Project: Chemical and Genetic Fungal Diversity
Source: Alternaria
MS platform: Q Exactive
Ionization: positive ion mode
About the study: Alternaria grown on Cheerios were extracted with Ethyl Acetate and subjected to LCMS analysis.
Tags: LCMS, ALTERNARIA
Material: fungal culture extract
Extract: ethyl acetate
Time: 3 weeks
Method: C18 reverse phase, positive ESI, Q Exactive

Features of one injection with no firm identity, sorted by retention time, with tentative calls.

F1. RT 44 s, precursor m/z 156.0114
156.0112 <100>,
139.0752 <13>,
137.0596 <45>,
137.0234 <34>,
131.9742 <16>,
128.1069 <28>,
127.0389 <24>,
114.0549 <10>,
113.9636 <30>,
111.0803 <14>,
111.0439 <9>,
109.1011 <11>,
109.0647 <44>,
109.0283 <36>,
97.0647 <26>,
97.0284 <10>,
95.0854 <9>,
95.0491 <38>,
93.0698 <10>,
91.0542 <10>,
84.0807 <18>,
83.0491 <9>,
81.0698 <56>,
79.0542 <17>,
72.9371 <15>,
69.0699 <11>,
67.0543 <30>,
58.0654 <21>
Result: Ion formula probably C6H6NO2S+. Another ion of the same compound would help confirm this.

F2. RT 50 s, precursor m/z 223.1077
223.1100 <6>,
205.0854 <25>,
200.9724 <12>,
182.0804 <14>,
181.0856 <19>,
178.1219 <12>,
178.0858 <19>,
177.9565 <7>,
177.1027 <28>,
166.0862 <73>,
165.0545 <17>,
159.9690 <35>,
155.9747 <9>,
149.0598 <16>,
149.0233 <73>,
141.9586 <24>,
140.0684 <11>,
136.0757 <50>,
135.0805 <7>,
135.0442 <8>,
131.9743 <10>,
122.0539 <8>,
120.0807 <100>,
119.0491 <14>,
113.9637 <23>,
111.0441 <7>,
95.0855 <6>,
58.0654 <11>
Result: Tentatively Glycyl-phenylalanine, NCC(=O)NC(Cc1ccccc1)C(=O)O or a related isomer (C11H14N2O3, [M+H]+). Class: Carboxylic acids and derivatives. (p = 0.58).
Peaks:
  58.0654: C3H8N+
  95.0855: C7H11+
  111.0441: C6H7O2+
  119.0491: C8H7O+
  120.0807: C8H10N+
  135.0442: C8H7O2+
  135.0805: C9H11O+
  136.0757: C8H10NO+
  149.0233: C8H5O3+
  149.0598: C9H9O2+
  165.0545: C9H9O3+
  166.0862: C9H12NO2+
  177.1027: C10H13N2O+
  178.0858: C10H12NO2+
  181.0856: C10H13O3+
  182.0804: C9H12NO3+
  223.1100: precursor
Possible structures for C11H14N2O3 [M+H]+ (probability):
  Glycyl-phenylalanine, NCC(=O)NC(Cc1ccccc1)C(=O)O, p=0.58
  none of these, p=0.42

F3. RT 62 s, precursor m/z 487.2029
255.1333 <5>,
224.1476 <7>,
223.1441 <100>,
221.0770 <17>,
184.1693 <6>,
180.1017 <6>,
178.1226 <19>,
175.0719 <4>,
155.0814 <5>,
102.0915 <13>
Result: Ion formula probably C20H31N4O10+. Another ion of the same compound would help confirm this. (p = 0.78).
Peaks:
  102.0915: C5H12NO+
  155.0814: C7H11N2O2+
  175.0719: C6H11N2O4+
  178.1226: C11H16NO+
  180.1017: C10H14NO2+
  184.1693: C11H22NO+
  221.0770: C7H13N2O6+
  223.1441: C12H19N2O2+
  255.1333: C12H19N2O4+

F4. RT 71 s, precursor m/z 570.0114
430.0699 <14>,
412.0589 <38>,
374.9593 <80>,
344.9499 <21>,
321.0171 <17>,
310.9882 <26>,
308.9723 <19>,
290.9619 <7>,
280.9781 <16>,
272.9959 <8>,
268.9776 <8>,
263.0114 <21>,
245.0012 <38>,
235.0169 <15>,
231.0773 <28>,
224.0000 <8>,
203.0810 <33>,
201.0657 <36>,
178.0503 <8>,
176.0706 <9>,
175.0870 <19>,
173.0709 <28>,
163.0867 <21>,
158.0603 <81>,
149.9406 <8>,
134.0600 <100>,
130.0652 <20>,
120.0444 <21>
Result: Low-mass fragments fit 130.0652 C9H8N+. Often a marker: 130.0652 (indole methylene); isomers are possible.

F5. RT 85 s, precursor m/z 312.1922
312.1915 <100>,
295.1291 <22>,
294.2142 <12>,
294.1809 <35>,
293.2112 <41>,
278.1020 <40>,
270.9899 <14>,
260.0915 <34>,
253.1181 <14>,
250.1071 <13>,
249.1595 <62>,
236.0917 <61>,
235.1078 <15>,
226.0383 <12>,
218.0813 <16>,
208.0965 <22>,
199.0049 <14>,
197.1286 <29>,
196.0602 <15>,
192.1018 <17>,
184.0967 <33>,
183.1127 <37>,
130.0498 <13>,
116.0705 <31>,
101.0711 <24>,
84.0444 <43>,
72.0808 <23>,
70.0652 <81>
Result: Ion formula probably C15H26N3O4+. (p = 0.81).
Peaks:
  70.0652: C4H8N+
  72.0808: C4H10N+
  84.0444: C4H6NO+
  101.0711: C4H9N2O+
  116.0705: C5H10NO2+
  130.0498: C5H8NO3+
  183.1127: C9H15N2O2+
  184.0967: C9H14NO3+
  192.1018: C11H14NO2+
  196.0602: C9H10NO4+
  197.1286: C10H17N2O2+
  208.0965: C11H14NO3+
  235.1078: C12H15N2O3+
  249.1595: C14H21N2O2+
  253.1181: C12H17N2O4+
  294.1809: C15H24N3O3+
  312.1915: precursor

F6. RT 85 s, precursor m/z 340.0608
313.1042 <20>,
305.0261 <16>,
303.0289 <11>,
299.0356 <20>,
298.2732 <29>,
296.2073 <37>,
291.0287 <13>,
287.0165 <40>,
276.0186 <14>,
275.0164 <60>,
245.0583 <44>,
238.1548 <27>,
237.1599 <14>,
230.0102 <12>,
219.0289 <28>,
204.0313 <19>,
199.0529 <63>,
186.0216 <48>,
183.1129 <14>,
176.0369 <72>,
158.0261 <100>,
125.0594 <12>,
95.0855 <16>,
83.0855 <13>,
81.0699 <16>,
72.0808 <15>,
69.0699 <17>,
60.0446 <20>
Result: Reads as iron adduct ion (FeC14H20O6+). (p = 0.61)

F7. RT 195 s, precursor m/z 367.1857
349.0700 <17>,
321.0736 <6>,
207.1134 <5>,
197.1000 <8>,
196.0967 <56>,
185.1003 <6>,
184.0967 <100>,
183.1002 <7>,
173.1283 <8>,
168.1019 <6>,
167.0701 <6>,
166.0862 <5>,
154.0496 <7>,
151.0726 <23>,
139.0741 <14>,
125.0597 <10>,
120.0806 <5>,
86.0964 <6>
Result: Ion formula probably C18H27N2O6+. (p = 0.86).
Peaks:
  86.0964: C5H12N+
  120.0806: C8H10N+
  125.0597: C7H9O2+
  154.0496: C7H8NO3+
  166.0862: C9H12NO2+
  167.0701: C9H11O3+
  168.1019: C9H14NO2+
  173.1283: C8H17N2O2+
  184.0967: C9H14NO3+
  196.0967: C10H14NO3+
  207.1134: C11H15N2O2+

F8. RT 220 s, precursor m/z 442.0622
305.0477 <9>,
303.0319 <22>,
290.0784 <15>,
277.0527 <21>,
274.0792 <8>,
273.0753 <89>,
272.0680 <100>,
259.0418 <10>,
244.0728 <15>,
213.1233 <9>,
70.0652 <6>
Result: Ranked ion formulas (unconfirmed): C18H20NO8S2+ (score 0.51, explains 89%). If C18H20NO8S2+: fragments: 305.0477 C15H13O5S+, 303.0319 C15H11O5S+, 277.0527 C14H13O4S+, 273.0753 C15H13O5+, 259.0418 C14H11O3S+.

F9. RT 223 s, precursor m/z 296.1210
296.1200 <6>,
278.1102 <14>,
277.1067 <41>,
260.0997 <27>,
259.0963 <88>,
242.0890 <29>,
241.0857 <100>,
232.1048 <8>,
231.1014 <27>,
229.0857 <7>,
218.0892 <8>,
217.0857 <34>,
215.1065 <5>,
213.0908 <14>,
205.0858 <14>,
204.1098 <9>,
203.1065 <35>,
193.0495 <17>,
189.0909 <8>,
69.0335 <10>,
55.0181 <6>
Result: Low-mass fragments fit 69.0335 C4H5O+, 55.0181 C3H3O+.

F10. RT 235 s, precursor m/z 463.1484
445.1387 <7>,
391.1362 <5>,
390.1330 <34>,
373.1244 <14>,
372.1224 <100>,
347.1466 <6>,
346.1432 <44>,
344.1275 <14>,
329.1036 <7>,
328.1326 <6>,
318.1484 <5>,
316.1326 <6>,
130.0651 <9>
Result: C25H23N2O7+; most likely C25H22N2O7 as [M+H]+. No structure assigned. (p = 0.76).
Peaks:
  130.0651: C9H8N+
  316.1326: C21H18NO2+
  318.1484: C21H20NO2+
  328.1326: C22H18NO2+
  344.1275: C22H18NO3+
  346.1432: C22H20NO3+
  372.1224: C23H18NO4+
  390.1330: C23H20NO5+
  445.1387: C25H21N2O6+

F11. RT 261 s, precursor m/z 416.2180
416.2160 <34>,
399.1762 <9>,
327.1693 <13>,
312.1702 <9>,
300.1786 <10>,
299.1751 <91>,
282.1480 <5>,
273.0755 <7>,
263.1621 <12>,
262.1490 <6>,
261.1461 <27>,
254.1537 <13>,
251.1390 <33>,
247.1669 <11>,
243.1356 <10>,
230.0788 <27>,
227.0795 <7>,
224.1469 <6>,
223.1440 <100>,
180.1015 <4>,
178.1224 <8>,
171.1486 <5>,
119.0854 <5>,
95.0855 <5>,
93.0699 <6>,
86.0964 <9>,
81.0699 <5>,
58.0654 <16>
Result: Ranked ion formulas (unconfirmed): C22H30N3O5+ (score 0.42, explains 79%). Low-mass fragments fit 95.0855 C7H11+, 93.0699 C7H9+, 86.0964 C5H12N+, 58.0654 C3H8N+.

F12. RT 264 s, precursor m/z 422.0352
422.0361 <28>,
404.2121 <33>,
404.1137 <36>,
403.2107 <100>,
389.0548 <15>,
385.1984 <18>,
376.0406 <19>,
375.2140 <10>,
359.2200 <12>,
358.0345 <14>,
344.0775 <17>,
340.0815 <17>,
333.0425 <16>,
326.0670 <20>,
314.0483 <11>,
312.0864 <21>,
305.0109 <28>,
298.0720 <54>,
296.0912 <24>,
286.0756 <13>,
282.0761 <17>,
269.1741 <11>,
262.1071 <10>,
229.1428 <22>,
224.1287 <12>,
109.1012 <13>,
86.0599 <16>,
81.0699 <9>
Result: Low-mass fragments fit 109.1012 C8H13+, 86.0599 C4H8NO+, 81.0699 C6H9+.

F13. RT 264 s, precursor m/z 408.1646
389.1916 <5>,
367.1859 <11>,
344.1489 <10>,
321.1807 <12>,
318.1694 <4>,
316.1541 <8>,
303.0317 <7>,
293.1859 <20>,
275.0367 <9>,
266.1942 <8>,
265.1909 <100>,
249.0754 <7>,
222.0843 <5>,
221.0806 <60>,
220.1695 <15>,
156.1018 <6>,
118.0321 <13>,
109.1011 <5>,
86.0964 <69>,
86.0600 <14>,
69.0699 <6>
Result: Ion formula probably C20H26NO8+. (p = 0.59).
Peaks:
  69.0699: C5H9+
  86.0600: C4H8NO+
  86.0964: C5H12N+
  109.1011: C8H13+
  156.1018: C8H14NO2+
  220.1695: C14H22NO+
  221.0806: C12H13O4+
  249.0754: C13H13O5+
  316.1541: C18H22NO4+
  318.1694: C18H24NO4+
  344.1489: C19H22NO5+

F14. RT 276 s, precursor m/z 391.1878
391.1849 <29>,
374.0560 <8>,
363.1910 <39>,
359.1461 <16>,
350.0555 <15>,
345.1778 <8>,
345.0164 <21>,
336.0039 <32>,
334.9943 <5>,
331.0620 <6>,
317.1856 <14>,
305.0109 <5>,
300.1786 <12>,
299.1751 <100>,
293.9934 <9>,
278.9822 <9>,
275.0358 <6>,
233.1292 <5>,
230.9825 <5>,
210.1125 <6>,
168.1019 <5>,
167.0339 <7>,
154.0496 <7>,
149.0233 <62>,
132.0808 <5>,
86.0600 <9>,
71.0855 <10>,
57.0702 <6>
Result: Low-mass fragments fit 168.1019 C9H14NO2+, 154.0496 C7H8NO3+, 132.0808 C9H10N+, 86.0600 C4H8NO+, 71.0855 C5H11+, 57.0702 C4H9+.

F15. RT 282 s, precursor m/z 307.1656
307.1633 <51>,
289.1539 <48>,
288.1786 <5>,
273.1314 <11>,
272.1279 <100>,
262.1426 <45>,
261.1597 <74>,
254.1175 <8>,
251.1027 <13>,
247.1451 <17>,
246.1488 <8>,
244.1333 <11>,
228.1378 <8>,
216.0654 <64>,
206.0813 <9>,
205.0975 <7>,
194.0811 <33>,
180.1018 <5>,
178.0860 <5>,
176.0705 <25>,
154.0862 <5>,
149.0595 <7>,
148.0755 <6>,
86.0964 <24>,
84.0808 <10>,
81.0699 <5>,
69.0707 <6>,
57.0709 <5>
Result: Ranked ion formulas (unconfirmed): C16H23N2O4+ (score 0.71, explains 73%). If right, neutral C16H22N2O4, [M+H]+. If C16H23N2O4+: peaks explained: 289.1539 C16H21N2O3+, 272.1279 C16H18NO3+, 262.1426 C15H20NO3+, 261.1597 C15H21N2O2+, 254.1175 C16H16NO2+, 251.1027 C12H15N2O4+, 246.1488 C15H20NO2+, 244.1333 C15H18NO2+, 228.1378 C15H18NO+, 206.0813 C11H12NO3+, 205.0975 C11H13N2O2+, 194.0811 C10H12NO3+, 180.1018 C10H14NO2+, 178.0860 C10H12NO2+, 176.0705 C10H10NO2+, 154.0862 C8H12NO2+, 149.0595 C9H9O2+, 148.0755 C9H10NO+, 86.0964 C5H12N+, 84.0808 C5H10N+, 81.0699 C6H9+, 69.0707 C5H9+. Losses from the precursor: H2O + NH3 to 272.1279, CH2O2 to 261.1597, C4H8 to 251.1027, C2H4O2 to 247.1451.
